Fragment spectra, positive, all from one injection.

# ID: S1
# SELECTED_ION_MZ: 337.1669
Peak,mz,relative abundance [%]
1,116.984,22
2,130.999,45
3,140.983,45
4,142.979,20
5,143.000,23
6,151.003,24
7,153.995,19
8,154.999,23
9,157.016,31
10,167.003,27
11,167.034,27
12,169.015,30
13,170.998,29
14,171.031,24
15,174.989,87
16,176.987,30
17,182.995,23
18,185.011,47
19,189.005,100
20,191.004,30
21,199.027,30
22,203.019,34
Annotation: Reads as metal adduct ion. (p = 0.71). Elutes at 475 s.

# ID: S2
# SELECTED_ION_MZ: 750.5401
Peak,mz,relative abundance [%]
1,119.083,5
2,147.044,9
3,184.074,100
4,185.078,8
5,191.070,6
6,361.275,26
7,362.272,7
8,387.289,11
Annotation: Ion formula C43H77NO7P+; adduct and structure open. Elutes at 484 s.

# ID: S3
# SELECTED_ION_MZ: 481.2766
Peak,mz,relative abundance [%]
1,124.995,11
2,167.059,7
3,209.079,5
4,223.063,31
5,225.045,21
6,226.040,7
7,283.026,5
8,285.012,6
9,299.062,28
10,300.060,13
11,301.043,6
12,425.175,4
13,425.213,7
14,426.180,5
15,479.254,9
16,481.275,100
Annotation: Reads as siloxane background ion. A better scan would help confirm this. (p = 0.93). Elutes at 455 s.

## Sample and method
Organism: Homo sapiens
MS platform: maXis
Material: plasma
Dataset: S aureus infection biomarkers
Repository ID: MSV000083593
